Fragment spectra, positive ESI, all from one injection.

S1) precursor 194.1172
{58.0656: 18 <C3H8N+>, 84.0808: 1, 107.0490: 3 <C7H7O+ (loss of C4H9NO)>, 135.0439: 70 <C8H7O2+ (loss of C3H9N)>, 136.0474: 3, 170.9141: 5, 188.9245: 12, 194.1174: 100 <C11H16NO2+ precursor>}
Interpretation: [M]+ of C11H16NO2; a weak lead is (4-carboxyphenyl)methyl-trimethylazanium, C[N+](C)(C)Cc1ccc(C(=O)O)cc1 or something close to it. Estimated probability 0.51. Retention time: 0.7 min.
Structure candidates for C11H16NO2 [M]+, most likely first: (4-carboxyphenyl)methyl-trimethylazanium, C[N+](C)(C)Cc1ccc(C(=O)O)cc1 0.42; (3-carboxyphenyl)methyl-trimethylazanium, C[N+](C)(C)Cc1cccc(C(=O)O)c1 0.03; something else 0.55

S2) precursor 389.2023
{70.0654: 40 <C4H8N+>, 72.0811: 29 <C4H10N+>, 74.0601: 9 <C3H8NO+>, 83.0605: 10 <C4H7N2+>, 84.0444: 45 <C4H6NO+>, 84.0808: 46 <C5H10N+>, 86.0965: 100 <C5H12N+>, 102.0549: 17 <C4H8NO2+>, 110.0713: 18 <C5H8N3+>, 112.0870: 10 <C5H10N3+>, 115.0866: 8 <C5H11N2O+>, 129.0656: 32 <C5H9N2O2+>, 129.1021: 66, 131.1179: 9 <C6H15N2O+>, 132.1017: 23 <C6H14NO2+>, 144.0655: 12 <C6H10NO3+>, 147.0766: 8 <C5H11N2O3+>, 162.0761: 10 <C6H12NO4+>, 183.1130: 10 <C9H15N2O2+>, 197.1284: 9 <C10H17N2O2+>, 201.1232: 8 <C9H17N2O3+>, 212.1033: 15 <C9H14N3O3+>, 240.0980: 22 <C10H14N3O4+>, 240.1344: 8 <C11H18N3O3+>, 242.1494: 11 <C11H20N3O3+>, 243.1332: 9 <C11H19N2O4+>, 258.1081: 8 <C10H16N3O5+>, 276.1660: 38}
Interpretation: Ion C16H29N4O7+, likely [M+H]+ of C16H28N4O7; structure open. Estimated probability 0.95. Retention time: 0.7 min.
Structure candidates for C16H28N4O7 [M+H]+, most likely first: Gln-Glu-Ile, CCC(C)C(NC(=O)C(CCC(=O)O)NC(=O)C(N)CCC(N)=O)C(=O)O 0.07; Gln-Glu-Leu, CC(C)CC(NC(=O)C(CCC(=O)O)NC(=O)C(N)CCC(N)=O)C(=O)O 0.06; Glu-Gln-Leu, CC(C)CC(NC(=O)C(CCC(N)=O)NC(=O)C(N)CCC(=O)O)C(=O)O 0.03; something else 0.84

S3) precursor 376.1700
{56.0499: 4, 70.0654: 30 <C4H8N+>, 72.0810: 41 <C4H10N+>, 84.0446: 22 <C4H6NO+>, 84.0809: 68 <C5H10N+>, 86.0964: 100 <C5H12N+>, 88.0394: 11 <C3H6NO2+>, 101.0709: 4 <C4H9N2O+>, 102.0549: 17 <C4H8NO2+>, 110.0714: 16 <C5H8N3+>, 116.0708: 5 <C5H10NO2+>, 120.0807: 12, 129.1021: 92, 132.1018: 12 <C6H14NO2+>, 136.0759: 21 <C8H10NO+>, 137.0794: 4, 142.0863: 4, 144.0655: 15 <C6H10NO3+>, 147.0762: 6 <C5H11N2O3+>, 148.0604: 13 <C5H10NO4+>, 161.0918: 6 <C6H13N2O3+>, 162.0762: 16 <C6H12NO4+>, 169.0966: 5 <C8H13N2O2+>, 183.1137: 5 <C9H15N2O2+>, 187.1075: 13 <C8H15N2O3+>, 201.1232: 15 <C9H17N2O3+>, 226.0820: 4, 229.1169: 7}
Interpretation: [M+H]+ of C15H25N3O8; a weak lead is Leu-Asp-Glu, CC(C)CC(N)C(=O)NC(CC(=O)O)C(=O)NC(CCC(=O)O)C(=O)O or something close to it. Likely class: Polypeptides. Estimated probability 0.50. Retention time: 0.7 min.

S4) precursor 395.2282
{53.9089: 3, 70.0654: 22 <C4H8N+>, 72.0811: 30 <C4H10N+>, 84.0445: 5 <C4H6NO+>, 84.0809: 61 <C5H10N+>, 86.0964: 30 <C5H12N+>, 102.0548: 4, 104.0526: 5, 110.0717: 3, 120.0807: 100, 129.1021: 47, 136.0754: 18 <C8H10NO+>, 144.0652: 22 <C6H10NO3+>, 144.1020: 5 <C7H14NO2+>, 161.0920: 16 <C6H13N2O3+>, 161.1286: 7 <C7H17N2O2+>, 162.0762: 14 <C6H12NO4+>, 165.1025: 15 <C9H13N2O+>, 176.1060: 4, 180.1022: 5 <C10H14NO2+>, 207.1130: 14 <C11H15N2O2+>, 213.0875: 3, 235.1081: 4 <C12H15N2O3+>, 259.1075: 4, 264.0992: 4, 276.1331: 5 <C14H18N3O3+>, 379.0063: 3, 395.2273: 18 <C19H31N4O5+ precursor>}
Interpretation: Best ion formula, uncertain: C19H31N4O5+. Estimated probability 0.66. Retention time: 0.7 min.
Structure candidates for C19H30N4O5 [M+H]+, most likely first: Lys-Phe-Thr, CC(O)C(NC(=O)C(Cc1ccccc1)NC(=O)C(N)CCCCN)C(=O)O 0.09; Phe-Lys-Thr, CC(O)C(NC(=O)C(CCCCN)NC(=O)C(N)Cc1ccccc1)C(=O)O 0.08; Lys-Thr-Phe, CC(O)C(NC(=O)C(N)CCCCN)C(=O)NC(Cc1ccccc1)C(=O)O 0.06; Thr-Lys-Phe, CC(O)C(N)C(=O)NC(CCCCN)C(=O)NC(Cc1ccccc1)C(=O)O 0.05; threonylphenylalanyllysine, CC(O)C(N)C(=O)NC(Cc1ccccc1)C(=O)NC(CCCCN)C(=O)O 0.04; something else 0.68

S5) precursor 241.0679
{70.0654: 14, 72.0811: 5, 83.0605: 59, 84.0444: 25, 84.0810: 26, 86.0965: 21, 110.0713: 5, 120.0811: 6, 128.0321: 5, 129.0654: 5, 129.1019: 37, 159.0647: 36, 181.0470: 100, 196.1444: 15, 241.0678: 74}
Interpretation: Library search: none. Formula: undetermined. Neutral losses: C2H4O2 to 181.0470. Small ions: 110.0713 C5H8N3+, 84.0444 C4H6NO+, 83.0605 C4H7N2+, 70.0654 C4H8N+. Retention time: 0.8 min.

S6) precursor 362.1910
{60.0448: 10 <C2H6NO+>, 70.0654: 38 <C4H8N+>, 72.0811: 24 <C4H10N+>, 74.0603: 21 <C3H8NO+>, 84.0443: 17 <C4H6NO+>, 84.0810: 23 <C5H10N+>, 86.0965: 100 <C5H12N+>, 87.0999: 5, 102.0550: 11 <C4H8NO2+>, 110.0714: 5 <C5H8N3+>, 112.0873: 5 <C5H10N3+>, 119.0811: 12 <C4H11N2O2+>, 120.0806: 4, 129.1021: 45, 132.1018: 5 <C6H14NO2+>, 136.0758: 4, 144.0654: 24 <C6H10NO3+>, 148.0603: 5 <C5H10NO4+>, 162.0763: 40 <C6H12NO4+>, 173.1287: 13 <C8H17N2O2+>, 175.1189: 9, 187.1442: 12 <C9H19N2O2+>, 201.1231: 8 <C9H17N2O3+>, 215.1396: 5 <C10H19N2O3+>, 230.1139: 12 <C9H16N3O4+>, 231.0978: 11 <C9H15N2O5+>, 242.1499: 4 <C11H20N3O3+>, 249.1082: 26 <C9H17N2O6+>}
Interpretation: Best ion formula, uncertain: C15H28N3O7+. This scan alone may not settle the call. Estimated probability 0.73. Retention time: 0.8 min.
Structure candidates for C15H27N3O7 [M+H]+, most likely first: Thr-Glu-Ile, CCC(C)C(NC(=O)C(CCC(=O)O)NC(=O)C(N)C(C)O)C(=O)O 0.05; Ile-Glu-Thr, CCC(C)C(N)C(=O)NC(CCC(=O)O)C(=O)NC(C(=O)O)C(C)O 0.05; Leu-Glu-Thr, CC(C)CC(N)C(=O)NC(CCC(=O)O)C(=O)NC(C(=O)O)C(C)O 0.04; something else 0.86

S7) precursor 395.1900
{70.0654: 16 <C4H8N+>, 72.0810: 47 <C4H10N+>, 84.0444: 15 <C4H6NO+>, 84.0809: 73 <C5H10N+>, 86.0963: 21 <C5H12N+>, 87.0554: 3, 88.0393: 3, 101.0712: 3, 101.1074: 3, 102.0547: 3, 110.0714: 5 <C5H8N3+>, 120.0807: 100, 129.1022: 55, 131.0491: 3, 136.0755: 20 <C8H10NO+>, 144.0652: 18 <C6H10NO3+>, 160.0790: 3, 161.0923: 5 <C6H13N2O3+>, 162.0767: 4 <C6H12NO4+>, 165.1022: 24 <C9H13N2O+>, 180.1017: 9 <C10H14NO2+>, 181.0969: 3, 198.1227: 3, 207.1128: 13 <C11H15N2O2+>, 214.1186: 4 <C9H16N3O3+>, 216.1357: 3, 259.1073: 6 <C14H15N2O3+>, 276.1325: 5}
Interpretation: Best ion formula, uncertain: C18H27N4O6+. This scan alone may not settle the call. Estimated probability 0.74. Retention time: 0.8 min.
Structure candidates for C18H26N4O6 [M+H]+, most likely first: Val-Asn-Tyr, CC(C)C(N)C(=O)NC(CC(N)=O)C(=O)NC(Cc1ccc(O)cc1)C(=O)O 0.13; something else 0.87

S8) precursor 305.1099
{55.0548: 1 <C4H7+>, 56.0499: 1 <C3H6N+>, 70.0654: 8 <C4H8N+>, 72.0810: 10 <C4H10N+>, 74.0602: 5 <C3H8NO+>, 84.0444: 5 <C4H6NO+>, 84.0809: 9 <C5H10N+>, 86.0965: 11 <C5H12N+>, 101.0711: 2 <C4H9N2O+>, 102.0547: 1 <C4H8NO2+>, 110.0713: 3, 112.0869: 1, 120.0808: 1, 128.0706: 1 <C6H10NO2+>, 129.1024: 7, 130.0861: 1 <C6H12NO2+>, 132.1017: 1 <C6H14NO2+>, 136.0759: 3 <C8H10NO+>, 145.0969: 10 <C6H13N2O2+>, 146.1012: 1, 157.1337: 1, 173.0918: 5 <C7H13N2O3+>, 175.1182: 1, 203.1386: 1, 218.0791: 6 <C10H13NNaO3+ (loss of C3H5NO2)>, 243.0740: 3 <C11H12N2NaO3+ (loss of C2H6O2)>, 275.1002: 6 <C12H16N2NaO4+ (loss of CH2O)>, 305.1104: 100 <C13H18N2NaO5+ precursor>}
Interpretation: Ion C13H18N2NaO5+, likely [M+Na]+ of C13H18N2O5; structure open. Likely class: Carboxylic acids and derivatives. Estimated probability 0.88. Retention time: 0.8 min.

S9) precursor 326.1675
{60.0446: 3 <C2H6NO+>, 65.9975: 2, 70.0653: 26 <C4H8N+>, 72.0811: 16 <C4H10N+>, 74.9728: 2, 80.0554: 2, 84.0444: 11 <C4H6NO+>, 84.0808: 27 <C5H10N+>, 86.0964: 55 <C5H12N+>, 87.0999: 3, 98.1064: 2, 110.0713: 16 <C5H8N3+>, 112.0868: 3 <C5H10N3+>, 120.0808: 15, 129.1024: 21, 136.0759: 22 <C8H10NO+>, 142.0484: 3 <C4H9NNaO3+>, 169.0589: 6 <C5H10N2NaO3+>, 197.1027: 5, 213.0845: 29 <C7H14N2NaO4+>, 213.1238: 4 <C10H17N2O3+>, 214.1296: 14, 226.7778: 2, 256.1771: 3, 282.1421: 17 <C11H21N3NaO4+ (loss of C2H4O)>, 299.2170: 4, 308.1565: 3, 326.1688: 100 <C13H25N3NaO5+ precursor>}
Interpretation: Best ion formula, uncertain: C13H25N3NaO5+. Estimated probability 0.80. Retention time: 0.8 min.

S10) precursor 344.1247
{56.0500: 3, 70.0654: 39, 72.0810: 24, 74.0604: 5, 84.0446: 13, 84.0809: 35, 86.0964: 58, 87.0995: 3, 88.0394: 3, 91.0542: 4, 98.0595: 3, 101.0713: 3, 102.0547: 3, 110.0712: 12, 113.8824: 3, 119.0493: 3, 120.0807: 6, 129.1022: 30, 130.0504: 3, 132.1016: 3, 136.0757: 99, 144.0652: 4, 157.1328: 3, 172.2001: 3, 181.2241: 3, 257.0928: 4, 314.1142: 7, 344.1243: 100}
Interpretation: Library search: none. Candidate ion formulas, none certain: C17H18N3O5+ (score 0.11, explains 100%). Small ions: 136.0757 C8H10NO+, 110.0712 C5H8N3+, 86.0964 C5H12N+, 84.0809 C5H10N+, 84.0446 C4H6NO+, 74.0604 C3H8NO+, 72.0810 C4H10N+, 70.0654 C4H8N+. Retention time: 0.8 min.

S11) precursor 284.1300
{60.0448: 38 <C2H6NO+>, 70.0291: 4 <C3H4NO+>, 70.0653: 4, 72.0810: 4, 74.0602: 2, 84.0809: 4, 86.0963: 7 <C5H12N+>, 87.0554: 6, 91.0543: 3, 110.0712: 5, 119.0492: 9 <C8H7O+>, 120.0804: 6, 136.0757: 85 <C8H10NO+>, 137.0597: 23 <C8H9O2+>, 137.0789: 12, 138.0630: 4, 147.0440: 8 <C9H7O2+>, 148.0758: 3, 160.0761: 5 <C10H10NO+>, 178.0858: 8 <C10H12NO2+>, 179.0703: 74 <C10H11O3+>, 180.0738: 14, 196.0967: 100 <C10H14NO3+ (loss of C4H8S)>, 197.1002: 20, 223.1077: 37, 224.1117: 8, 284.1303: 3 <C14H22NO3S+ precursor>}
Interpretation: Best ion formula, uncertain: C14H22NO3S+. Estimated probability 0.60. Retention time: 0.8 min.

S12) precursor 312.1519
{56.0500: 27 <C3H6N+>, 61.0109: 7, 70.0654: 10 <C4H8N+>, 72.0810: 9 <C4H10N+>, 74.0602: 2, 84.0444: 9 <C4H6NO+>, 84.0808: 18 <C5H10N+>, 86.0964: 23 <C5H12N+>, 102.0545: 2, 104.0528: 69, 106.0505: 2, 110.0711: 4 <C5H8N3+>, 120.0805: 10, 129.1019: 19, 136.0757: 29, 138.0155: 2, 156.0764: 2, 165.0545: 10, 182.0808: 13, 199.0687: 17, 211.9909: 2, 282.1424: 4, 294.1420: 4 <C9H20N5O6+ (loss of H2O)>, 312.1524: 100 <C9H22N5O7+ precursor>}
Interpretation: Best ion formula, uncertain: C9H22N5O7+. Possibly formed in the source. Estimated probability 0.80. Retention time: 0.8 min.

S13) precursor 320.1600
{56.0499: 4 <C3H6N+>, 60.0448: 7 <C2H6NO+>, 70.0654: 31 <C4H8N+>, 72.0810: 100 <C4H10N+>, 84.0444: 19 <C4H6NO+>, 84.0810: 37 <C5H10N+>, 86.0965: 63 <C5H12N+>, 104.0528: 13, 110.0710: 29 <C5H8N3+>, 115.0866: 4 <C5H11N2O+>, 120.0807: 21, 129.1021: 28, 130.0502: 5 <C5H8NO3+>, 133.0323: 4, 136.0761: 6 <C8H10NO+>, 143.1177: 53 <C7H15N2O+>, 144.0811: 6 <C10H10N+>, 150.0583: 34, 159.0920: 23 <C10H11N2+>, 161.0922: 7 <C6H13N2O3+>, 170.0598: 6 <C11H8NO+>, 171.1130: 22 <C8H15N2O2+>, 217.1367: 8, 221.0954: 23 <C14H11N3+•>, 222.0440: 7, 288.3091: 4, 303.0971: 8, 303.1463: 7}
Interpretation: Best ion formula, uncertain: C16H22N3O4+. This scan alone may not settle the call. Estimated probability 0.70. Retention time: 0.8 min.

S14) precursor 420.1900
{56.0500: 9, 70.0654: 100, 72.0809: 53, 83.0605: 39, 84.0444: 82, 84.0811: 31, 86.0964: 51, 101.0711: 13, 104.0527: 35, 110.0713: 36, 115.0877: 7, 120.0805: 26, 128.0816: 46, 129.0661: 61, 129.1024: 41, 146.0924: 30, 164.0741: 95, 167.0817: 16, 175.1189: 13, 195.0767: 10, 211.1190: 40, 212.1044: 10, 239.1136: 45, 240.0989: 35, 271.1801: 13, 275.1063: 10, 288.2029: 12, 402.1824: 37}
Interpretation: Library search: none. Candidate ion formulas, none certain: C16H30N5O6S+ (score 0.14, explains 95%). Small ions: 167.0817 C8H11N2O2+, 146.0924 C5H12N3O2+, 129.0661 C5H9N2O2+, 128.0816 C5H10N3O+, 110.0713 C5H8N3+, 101.0711 C4H9N2O+, 86.0964 C5H12N+, 84.0811 C5H10N+, 84.0444 C4H6NO+, 83.0605 C4H7N2+, 72.0809 C4H10N+, 70.0654 C4H8N+, 56.0500 C3H6N+. Retention time: 0.8 min.

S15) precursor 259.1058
{56.0499: 3, 70.0654: 18 <C4H8N+>, 72.0810: 20 <C4H10N+>, 74.0602: 2, 83.0600: 2, 84.0445: 50 <C4H6NO+>, 84.0809: 31 <C5H10N+>, 86.0964: 33 <C5H12N+>, 88.0393: 26 <C3H6NO2+>, 91.0542: 3, 104.1069: 56, 105.1105: 4, 120.0808: 100, 124.9999: 3, 129.0656: 4, 129.1021: 22, 130.0648: 29 <C9H8N+>, 132.1017: 4, 144.0808: 95 <C10H10N+>, 145.0845: 5, 147.0764: 5 <C5H11N2O3+>, 147.1124: 4, 170.0601: 29 <C11H8NO+ (loss of CH8NNaO2)>, 186.0912: 12 <C12H12NO+ (loss of H4NNaO2)>, 188.0687: 11 <C9H11NNaO2+ (loss of C3H5NO)>, 231.1120: 17, 242.1497: 4, 259.1064: 54 <C12H16N2NaO3+ precursor>}
Interpretation: Ion C12H16N2NaO3+, likely [M+Na]+ of C12H16N2O3; structure open. Another ion of the same compound would help confirm this. Estimated probability 0.76. Retention time: 0.8 min.

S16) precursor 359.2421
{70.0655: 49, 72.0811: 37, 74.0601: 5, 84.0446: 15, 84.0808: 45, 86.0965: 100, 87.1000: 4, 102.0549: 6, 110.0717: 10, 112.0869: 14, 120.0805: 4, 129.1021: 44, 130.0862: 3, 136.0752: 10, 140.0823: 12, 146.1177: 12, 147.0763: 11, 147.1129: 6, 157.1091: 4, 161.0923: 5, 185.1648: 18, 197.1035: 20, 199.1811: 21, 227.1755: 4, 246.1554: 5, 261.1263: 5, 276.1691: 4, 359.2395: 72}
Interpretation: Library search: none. Formula: undetermined. Small ions: 147.1129 C6H15N2O2+, 147.0763 C5H11N2O3+, 146.1177 C7H16NO2+, 112.0869 C5H10N3+, 102.0549 C4H8NO2+, 86.0965 C5H12N+, 84.0808 C5H10N+, 84.0446 C4H6NO+, 74.0601 C3H8NO+, 72.0811 C4H10N+, 70.0655 C4H8N+. Retention time: 0.9 min.

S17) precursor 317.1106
{55.0547: 5 <C4H7+>, 56.0499: 6 <C3H6N+>, 60.0449: 5 <C2H6NO+>, 70.0654: 41 <C4H8N+>, 71.9911: 4, 72.0809: 29 <C4H10N+>, 74.0602: 7 <C3H8NO+>, 84.0446: 29 <C4H6NO+>, 84.0808: 73 <C5H10N+>, 86.0965: 70 <C5H12N+>, 88.0396: 6 <C3H6NO2+>, 110.0714: 32, 120.0805: 40, 129.1020: 50, 130.0658: 10 <C9H8N+>, 136.0754: 6 <C8H10NO+>, 144.0668: 6, 144.0809: 27 <C10H10N+>, 151.0479: 19 <C5H8N2NaO2+>, 152.0319: 24 <C5H7NNaO3+>, 169.0584: 27 <C5H10N2NaO3+>, 170.0426: 37 <C5H9NNaO4+>, 170.0602: 28 <C11H8NO+>, 188.0685: 31 <C9H11NNaO2+>, 204.0632: 40 <C9H11NNaO3+>, 317.1114: 100 <C14H18N2NaO5+ precursor>}
Interpretation: Ion C14H18N2NaO5+, likely [M+Na]+ of C14H18N2O5; structure open. This scan alone may not settle the call. Estimated probability 0.77. Retention time: 0.9 min.
Structure candidates for C14H18N2O5 [M+Na]+, most likely first: Glutamylphenylalanine, NC(CCC(=O)NC(Cc1ccccc1)C(=O)O)C(=O)O 0.24; 4-amino-4-[(1-carboxy-2-phenylethyl)carbamoyl]butanoic acid, NC(CCC(=O)O)C(=O)NC(Cc1ccccc1)C(=O)O 0.04; something else 0.72

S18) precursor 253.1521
{60.0448: 48 <C2H6NO+>, 70.0653: 2, 84.0808: 2, 87.0554: 2, 120.0808: 64, 121.0840: 3, 136.0757: 17 <C8H10NO+>, 137.0594: 3, 140.0680: 14 <C5H11NNaO2+>, 154.0838: 20 <C6H13NNaO2+ (loss of C5H9NO)>, 162.0911: 3 <C10H12NO+ (loss of CH10NNaO2)>, 166.0863: 72 <C9H12NO2+ (loss of C2H10NNaO)>, 167.0892: 4, 179.0706: 6, 193.0978: 5, 196.0963: 8, 207.1129: 18, 235.1070: 4, 253.1520: 100 <C11H22N2NaO3+ precursor>}
Interpretation: Ion C11H22N2NaO3+, likely [M+Na]+ of C11H22N2O3; structure open. Likely class: Carboxylic acids and derivatives. Estimated probability 0.82. Retention time: 0.9 min.

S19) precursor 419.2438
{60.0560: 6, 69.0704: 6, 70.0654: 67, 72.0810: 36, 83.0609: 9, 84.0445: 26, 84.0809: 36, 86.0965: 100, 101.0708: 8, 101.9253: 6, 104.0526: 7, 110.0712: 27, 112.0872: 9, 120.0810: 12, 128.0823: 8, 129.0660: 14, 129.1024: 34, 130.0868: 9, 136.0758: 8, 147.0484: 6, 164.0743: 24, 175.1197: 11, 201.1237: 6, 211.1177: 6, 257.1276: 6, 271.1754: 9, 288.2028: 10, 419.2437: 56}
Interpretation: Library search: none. Candidate ion formulas, none certain: C25H31N4O2+ (score 0.26, explains 84%). Small ions: 136.0758 C8H10NO+, 130.0868 C6H12NO2+, 129.0660 C5H9N2O2+, 110.0712 C5H8N3+, 101.0708 C4H9N2O+, 86.0965 C5H12N+, 84.0809 C5H10N+, 84.0445 C4H6NO+, 83.0609 C4H7N2+, 72.0810 C4H10N+, 70.0654 C4H8N+, 69.0704 C5H9+. Retention time: 0.9 min.

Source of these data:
Species: Mus musculus
Mass spectrometer: Q Exactive
Study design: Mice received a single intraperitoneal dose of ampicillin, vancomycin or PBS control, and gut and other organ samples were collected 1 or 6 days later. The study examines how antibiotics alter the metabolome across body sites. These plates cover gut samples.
Material: stomach
Extract: methanol-water (1:1)
Method: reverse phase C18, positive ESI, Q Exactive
Dataset: ABX 3D Mouse Plates 1-16
